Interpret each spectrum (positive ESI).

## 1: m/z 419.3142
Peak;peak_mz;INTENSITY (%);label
1;71.085;100;C5H11+
2;149.024;89;C8H5O3+
3;57.069;45;
4;85.101;40;C6H13+
5;127.147;20;C9H19+
6;275.161;10;
7;293.175;9;
8;43.053;6;
9;149.806;4;
[M+H]+ of C26H42O4; probably Diisononyl phthalate, CC(C)CCCCCCOC(=O)c1ccccc1C(=O)OCCCCCCC(C)C or a near isomer. Class: Benzene and substituted derivatives. This scan alone may not settle the call. Confidence 0.71. RT 10.3 min.
Structure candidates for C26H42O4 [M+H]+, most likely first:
  Diisononyl phthalate, CC(C)CCCCCCOC(=O)c1ccccc1C(=O)OCCCCCCC(C)C: 0.71
  Bis(3,5,5-trimethylhexyl) phthalate, CC(CCOC(=O)c1ccccc1C(=O)OCCC(C)CC(C)(C)C)CC(C)(C)C: 0.07
  other: 0.22

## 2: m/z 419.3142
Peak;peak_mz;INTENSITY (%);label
1;149.024;100;C8H5O3+
2;57.069;56;C4H9+
3;71.085;48;C5H11+
4;85.101;46;C6H13+
5;43.054;9;C3H7+
6;167.032;7;
Likely formula C26H42O4 ([M+H]+, ion C26H43O4+). Class: Benzene and substituted derivatives. Confidence 0.98. RT 10.3 min.
Structure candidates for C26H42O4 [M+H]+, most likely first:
  Diisononyl phthalate, CC(C)CCCCCCOC(=O)c1ccccc1C(=O)OCCCCCCC(C)C: 0.30
  Bis(3,5,5-trimethylhexyl) phthalate, CC(CCOC(=O)c1ccccc1C(=O)OCCC(C)CC(C)(C)C)CC(C)(C)C: 0.05
  bis(2,4-dimethylheptyl) benzene-1,2-dicarboxylate, CCCC(C)CC(C)COC(=O)c1ccccc1C(=O)OCC(C)CC(C)CCC: 0.03
  other: 0.62

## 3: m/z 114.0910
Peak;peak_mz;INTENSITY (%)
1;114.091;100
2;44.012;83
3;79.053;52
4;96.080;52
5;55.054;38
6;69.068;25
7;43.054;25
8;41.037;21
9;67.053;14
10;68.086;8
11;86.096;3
The ion is C6H12NO+. This scan alone may not settle the call. RT 10.8 min.

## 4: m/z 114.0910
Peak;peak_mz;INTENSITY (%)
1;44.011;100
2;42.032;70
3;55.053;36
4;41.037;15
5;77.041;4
The ion is C6H12NO+. Some main peaks are unassigned, so the spectrum may be mixed. RT 10.8 min.

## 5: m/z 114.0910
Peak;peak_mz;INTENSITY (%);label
1;44.012;100;CH2NO+ loss of C5H10
2;55.016;38;
3;41.038;20;C3H5+ loss of C3H7NO
4;53.040;17;
5;55.054;15;C4H7+ loss of C2H5NO
6;42.033;11;
7;80.050;3;
[M+H]+ of C6H11NO, probably Caprolactam, OC1=NCCCCC1. Class: Lactams. Confidence 0.82. RT 10.9 min.
Structure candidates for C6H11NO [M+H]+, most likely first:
  Caprolactam, OC1=NCCCCC1: 0.82
  hex-5-enamide, C=CCCCC(N)=O: 0.05
  other: 0.13

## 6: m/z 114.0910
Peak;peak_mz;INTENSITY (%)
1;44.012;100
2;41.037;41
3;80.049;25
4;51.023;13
The ion is C6H12NO+. RT 11.0 min.

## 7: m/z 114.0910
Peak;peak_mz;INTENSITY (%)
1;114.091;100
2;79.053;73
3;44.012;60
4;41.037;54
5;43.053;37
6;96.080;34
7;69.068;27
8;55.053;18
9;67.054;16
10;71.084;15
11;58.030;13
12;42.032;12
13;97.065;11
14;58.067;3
The ion is C6H12NO+. This scan alone may not settle the call. RT 11.0 min.

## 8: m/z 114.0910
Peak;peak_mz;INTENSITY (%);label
1;44.012;100;CH2NO+ loss of C5H10
2;79.053;59;C6H7+ loss of H2O + NH3
3;55.052;39;
4;43.054;34;C3H7+ loss of C3H5NO
5;55.016;34;
6;41.037;28;
7;114.089;28;
8;68.049;27;C4H6N+ loss of C2H6O
9;69.070;25;C5H9+ loss of CH3NO
10;77.038;22;
11;72.081;18;C4H10N+ loss of C2H2O
12;96.080;16;C6H10N+ loss of H2O
13;42.033;15;
14;97.065;6;C6H9O+ loss of NH3
15;53.037;5;
[M+H]+ of C6H11NO, probably Caprolactam, OC1=NCCCCC1. Class: Lactams. This scan alone may not settle the call. Confidence 0.76. RT 11.1 min.
Structure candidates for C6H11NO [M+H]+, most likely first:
  Caprolactam, OC1=NCCCCC1: 0.76
  Cyclohexanone oxime, ON=C1CCCCC1: 0.08
  other: 0.16

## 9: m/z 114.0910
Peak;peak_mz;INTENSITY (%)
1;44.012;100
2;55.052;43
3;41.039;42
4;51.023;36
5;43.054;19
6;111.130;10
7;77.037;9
The ion is C6H12NO+. RT 11.1 min.

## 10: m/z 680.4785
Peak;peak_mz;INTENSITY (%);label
1;495.265;100;C30H40O4P+
2;551.329;39;
3;439.203;25;
4;607.392;7;
5;57.069;7;C4H9+
6;496.270;4;
7;383.140;4;C22H24O4P+
8;552.331;3;
[M+NH4]+ of C42H63O4P; a weak lead is Tris(2,4-di-tert-butylphenyl)phosphate, CC(C)(C)c1ccc(OP(=O)(Oc2ccc(C(C)(C)C)cc2C(C)(C)C)Oc2ccc(C(C)(C)C)cc2C(C)(C)C)c(C(C)(C)C)c1 or something close to it. Confidence 0.61. RT 11.1 min.
Structure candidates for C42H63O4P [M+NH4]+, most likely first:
  Tris(2,4-di-tert-butylphenyl)phosphate, CC(C)(C)c1ccc(OP(=O)(Oc2ccc(C(C)(C)C)cc2C(C)(C)C)Oc2ccc(C(C)(C)C)cc2C(C)(C)C)c(C(C)(C)C)c1: 0.47
  tris(3,5-ditert-butylphenyl) phosphate, CC(C)(C)c1cc(OP(=O)(Oc2cc(C(C)(C)C)cc(C(C)(C)C)c2)Oc2cc(C(C)(C)C)cc(C(C)(C)C)c2)cc(C(C)(C)C)c1: 0.03
  other: 0.50

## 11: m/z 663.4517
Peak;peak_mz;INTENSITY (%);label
1;607.390;100;C38H56O4P+ loss of C4H8
2;663.450;94;C42H64O4P+ precursor
3;551.326;43;C34H48O4P+
4;495.265;16;C30H40O4P+
5;439.205;9;
6;608.392;8;
[M+H]+ of C42H63O4P, probably Tris(2,4-di-tert-butylphenyl)phosphate, CC(C)(C)c1ccc(OP(=O)(Oc2ccc(C(C)(C)C)cc2C(C)(C)C)Oc2ccc(C(C)(C)C)cc2C(C)(C)C)c(C(C)(C)C)c1. Class: Organic phosphoric acids and derivatives. Confidence 0.76. RT 11.1 min.
Structure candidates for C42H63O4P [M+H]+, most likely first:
  Tris(2,4-di-tert-butylphenyl)phosphate, CC(C)(C)c1ccc(OP(=O)(Oc2ccc(C(C)(C)C)cc2C(C)(C)C)Oc2ccc(C(C)(C)C)cc2C(C)(C)C)c(C(C)(C)C)c1: 0.76
  other: 0.24

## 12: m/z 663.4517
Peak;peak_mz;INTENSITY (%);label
1;495.266;100;C30H40O4P+
2;439.200;56;
3;551.326;19;C34H48O4P+
4;57.069;15;
5;383.145;13;
6;440.205;6;
7;327.078;6;
8;496.266;6;
[M+H]+ of C42H63O4P, probably Tris(2,4-di-tert-butylphenyl)phosphate, CC(C)(C)c1ccc(OP(=O)(Oc2ccc(C(C)(C)C)cc2C(C)(C)C)Oc2ccc(C(C)(C)C)cc2C(C)(C)C)c(C(C)(C)C)c1. Class: Organic phosphoric acids and derivatives. Confidence 0.81. RT 11.1 min.
Structure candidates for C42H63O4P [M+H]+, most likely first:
  Tris(2,4-di-tert-butylphenyl)phosphate, CC(C)(C)c1ccc(OP(=O)(Oc2ccc(C(C)(C)C)cc2C(C)(C)C)Oc2ccc(C(C)(C)C)cc2C(C)(C)C)c(C(C)(C)C)c1: 0.81
  other: 0.19

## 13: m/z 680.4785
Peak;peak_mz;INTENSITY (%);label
1;495.265;100;C30H40O4P+
2;551.327;37;C34H48O4P+
3;439.202;18;C26H32O4P+
4;57.070;6;C4H9+
5;496.266;4;
6;607.385;4;
[M+NH4]+ of C42H63O4P; a weak lead is Tris(2,4-di-tert-butylphenyl)phosphate, CC(C)(C)c1ccc(OP(=O)(Oc2ccc(C(C)(C)C)cc2C(C)(C)C)Oc2ccc(C(C)(C)C)cc2C(C)(C)C)c(C(C)(C)C)c1 or something close to it. Confidence 0.61. RT 11.1 min.
Structure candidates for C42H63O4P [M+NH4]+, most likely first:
  Tris(2,4-di-tert-butylphenyl)phosphate, CC(C)(C)c1ccc(OP(=O)(Oc2ccc(C(C)(C)C)cc2C(C)(C)C)Oc2ccc(C(C)(C)C)cc2C(C)(C)C)c(C(C)(C)C)c1: 0.47
  tris(3,5-ditert-butylphenyl) phosphate, CC(C)(C)c1cc(OP(=O)(Oc2cc(C(C)(C)C)cc(C(C)(C)C)c2)Oc2cc(C(C)(C)C)cc(C(C)(C)C)c2)cc(C(C)(C)C)c1: 0.03
  other: 0.50

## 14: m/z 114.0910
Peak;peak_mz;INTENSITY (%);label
1;44.012;100;CH2NO+ loss of C5H10
2;55.016;44;
3;55.054;28;C4H7+ loss of C2H5NO
4;77.037;25;
5;41.039;21;C3H5+ loss of C3H7NO
6;43.017;14;C2H3O+ loss of C4H9N
7;44.048;10;
[M+H]+ of C6H11NO, probably Caprolactam, OC1=NCCCCC1. Class: Lactams. Confidence 0.82. RT 11.1 min.
Structure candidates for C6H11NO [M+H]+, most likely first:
  Caprolactam, OC1=NCCCCC1: 0.82
  hex-5-enamide, C=CCCCC(N)=O: 0.05
  other: 0.13

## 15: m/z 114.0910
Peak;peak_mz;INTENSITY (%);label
1;114.091;100;C6H12NO+ precursor
2;44.012;94;CH2NO+ loss of C5H10
3;79.053;67;C6H7+ loss of H2O + NH3
4;69.070;51;C5H9+ loss of CH3NO
5;55.053;47;C4H7+ loss of C2H5NO
6;41.038;47;C3H5+ loss of C3H7NO
7;43.054;44;C3H7+ loss of C3H5NO
8;68.049;40;C4H6N+ loss of C2H6O
9;81.057;29;
10;77.039;21;
11;97.065;17;C6H9O+ loss of NH3
12;96.077;11;
13;55.085;10;
14;72.043;5;C3H6NO+ loss of C3H6
15;55.031;4;
16;67.055;4;C5H7+ loss of CH5NO
[M+H]+ of C6H11NO, probably Caprolactam, OC1=NCCCCC1. Class: Lactams. This scan alone may not settle the call. Confidence 0.76. RT 11.2 min.
Structure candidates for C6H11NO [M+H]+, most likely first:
  Caprolactam, OC1=NCCCCC1: 0.76
  Cyclohexanone oxime, ON=C1CCCCC1: 0.08
  other: 0.16

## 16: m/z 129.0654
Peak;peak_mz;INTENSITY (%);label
1;42.033;100;C2H4N+ loss of C3H5NO2
2;59.060;79;C2H7N2+ loss of C3H2O2
3;43.017;53;C2H3O+ loss of C3H6N2O
4;60.043;28;
5;42.965;4;
Ion formula probably C5H9N2O2+. This spectrum alone may not be enough to confirm it. Confidence 0.84. RT 11.3 min.

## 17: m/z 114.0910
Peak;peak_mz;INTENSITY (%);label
1;114.091;100;C6H12NO+ precursor
2;79.053;63;C6H7+ loss of H2O + NH3
3;69.069;53;C5H9+ loss of CH3NO
4;96.081;40;C6H10N+ loss of H2O
5;55.054;40;C4H7+ loss of C2H5NO
6;43.053;37;C3H7+ loss of C3H5NO
7;97.065;23;C6H9O+ loss of NH3
8;44.012;22;CH2NO+ loss of C5H10
9;41.038;18;C3H5+ loss of C3H7NO
10;84.081;12;C5H10N+ loss of CH2O
11;71.051;12;
12;67.053;12;
13;70.065;11;C4H8N+ loss of C2H4O
14;43.016;9;
15;55.017;8;C3H3O+ loss of C3H9N
16;46.029;7;CH4NO+ loss of C5H8
17;72.081;7;C4H10N+ loss of C2H2O
18;42.033;6;
19;84.043;3;
20;77.038;2;
Tentatively Caprolactam, OC1=NCCCCC1 (C6H11NO, [M+H]+). Confidence 0.56. RT 11.3 min.
Structure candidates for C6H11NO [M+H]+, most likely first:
  Caprolactam, OC1=NCCCCC1: 0.56
  Cyclohexanone oxime, ON=C1CCCCC1: 0.07
  other: 0.37

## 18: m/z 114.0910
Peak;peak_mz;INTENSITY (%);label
1;44.012;100;CH2NO+ loss of C5H10
2;41.037;40;
3;79.054;21;C6H7+ loss of H2O + NH3
4;43.054;12;C3H7+ loss of C3H5NO
5;55.018;7;C3H3O+ loss of C3H9N
[M+H]+ of C6H11NO, probably Caprolactam, OC1=NCCCCC1. Class: Lactams. This scan alone may not settle the call. Confidence 0.87. RT 11.3 min.
Structure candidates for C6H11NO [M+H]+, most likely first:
  Caprolactam, OC1=NCCCCC1: 0.87
  Cyclohexanone oxime, ON=C1CCCCC1: 0.03
  other: 0.10

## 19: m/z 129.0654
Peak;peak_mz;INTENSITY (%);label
1;42.033;100;
2;59.060;58;C2H7N2+ loss of C3H2O2
3;43.017;43;C2H3O+ loss of C3H6N2O
4;60.043;39;C2H6NO+ loss of C3H3NO
Ion formula probably C5H9N2O2+. This spectrum alone may not be enough to confirm it. Confidence 0.84. RT 11.3 min.

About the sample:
Organism or sample type: Penicillium atrosanguineum
Instrument: 6545 Q-TOF LC/MS
Preparation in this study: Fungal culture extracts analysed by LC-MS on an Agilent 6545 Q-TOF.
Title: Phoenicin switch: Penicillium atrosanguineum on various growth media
